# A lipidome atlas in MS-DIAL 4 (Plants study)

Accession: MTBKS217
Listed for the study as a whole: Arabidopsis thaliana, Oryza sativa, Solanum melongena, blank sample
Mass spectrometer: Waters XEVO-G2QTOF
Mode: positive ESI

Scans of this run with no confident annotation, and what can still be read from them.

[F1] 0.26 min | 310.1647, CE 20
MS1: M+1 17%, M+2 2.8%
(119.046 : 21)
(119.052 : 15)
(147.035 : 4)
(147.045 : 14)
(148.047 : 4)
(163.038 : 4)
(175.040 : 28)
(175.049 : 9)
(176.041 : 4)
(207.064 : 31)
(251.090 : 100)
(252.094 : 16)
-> Ion formula C16H24NO5+; adduct and structure open. This scan alone may not settle the call.

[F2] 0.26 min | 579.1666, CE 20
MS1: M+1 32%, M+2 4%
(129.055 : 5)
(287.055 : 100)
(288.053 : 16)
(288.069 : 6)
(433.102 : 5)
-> [M+H]+ of C27H30O14; probably Kaempferitrin, CC1OC(Oc2cc(O)c3c(=O)c(OC4OC(C)C(O)C(O)C4O)c(-c4ccc(O)cc4)oc3c2)C(O)C(O)C1O or a near isomer. Class: Flavonoids.
Peak assignments: 129.055 C6H9O3+; 287.055 C15H11O6+
Structure candidates for C27H30O14 [M+H]+, most likely first: Kaempferitrin, CC1OC(Oc2cc(O)c3c(=O)c(OC4OC(C)C(O)C(O)C4O)c(-c4ccc(O)cc4)oc3c2)C(O)C(O)C1O: 0.18; not listed: 0.82

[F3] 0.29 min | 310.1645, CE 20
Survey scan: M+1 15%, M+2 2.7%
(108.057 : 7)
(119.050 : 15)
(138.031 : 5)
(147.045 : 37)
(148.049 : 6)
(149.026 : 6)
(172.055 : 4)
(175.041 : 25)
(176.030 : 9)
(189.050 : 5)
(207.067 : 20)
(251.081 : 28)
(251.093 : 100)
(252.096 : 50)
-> Tentative composition C16H24NO5+.
Peak assignments: 119.050 C8H7O+ (C8H17NO4 lost); 147.045 C9H7O2+ (C7H17NO3 lost); 207.067 C11H11O4+ (C5H13NO lost); 251.093 C13H15O5+ (C3H9N lost)

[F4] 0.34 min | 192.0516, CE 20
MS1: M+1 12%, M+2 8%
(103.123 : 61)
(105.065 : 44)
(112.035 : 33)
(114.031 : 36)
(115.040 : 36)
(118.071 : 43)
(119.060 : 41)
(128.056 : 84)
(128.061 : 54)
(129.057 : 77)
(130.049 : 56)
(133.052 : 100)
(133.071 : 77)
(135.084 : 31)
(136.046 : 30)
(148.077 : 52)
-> Tentative composition C7H14NOS2+. This spectrum alone may not be enough to confirm it. Much of the strong signal is not assigned to this ion.

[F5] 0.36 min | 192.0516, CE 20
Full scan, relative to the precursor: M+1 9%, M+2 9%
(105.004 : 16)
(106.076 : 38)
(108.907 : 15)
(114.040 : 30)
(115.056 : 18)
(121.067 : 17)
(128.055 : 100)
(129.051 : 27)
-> Tentative composition C7H14NOS2+. Much of the strong signal is not assigned to this ion.

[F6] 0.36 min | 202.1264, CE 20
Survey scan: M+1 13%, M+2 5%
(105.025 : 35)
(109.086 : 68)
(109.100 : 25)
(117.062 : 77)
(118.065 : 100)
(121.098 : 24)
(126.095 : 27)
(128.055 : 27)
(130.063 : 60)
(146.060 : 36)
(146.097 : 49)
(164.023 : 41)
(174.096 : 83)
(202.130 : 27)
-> Precursor loses C2H4 to 174.096. No formula scored well. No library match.

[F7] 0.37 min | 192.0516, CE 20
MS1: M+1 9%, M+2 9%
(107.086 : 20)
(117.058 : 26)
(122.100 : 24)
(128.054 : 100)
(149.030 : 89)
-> [M+H]+ of C7H13NOS2; best candidate, uncertain: 1-isothiocyanato-5-(methylsulfinyl)pentane, C[S+]([O-])CCCCCN=C=S. Much of the strong signal is not assigned to this ion.

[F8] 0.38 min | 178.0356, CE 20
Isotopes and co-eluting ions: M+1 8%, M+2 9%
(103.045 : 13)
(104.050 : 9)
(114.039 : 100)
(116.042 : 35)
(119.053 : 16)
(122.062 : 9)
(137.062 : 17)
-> Likely sulforaphane, C[S+]([O-])CCCCN=C=S (C6H11NOS2, [M+H]+). Class: Sulfoxides.
Peak assignments: 114.039 C5H8NS+ (*CCCCN=C=S); 119.053 C5H11OS+ (*CCCC[S+](C)[O-])
Structure candidates for C6H11NOS2 [M+H]+, most likely first: sulforaphane, C[S+]([O-])CCCCN=C=S: 0.80; 3-isothiocyanato-1-methylsulfinylbutane, CC(CCS(C)=O)N=C=S: 0.03; not listed: 0.17
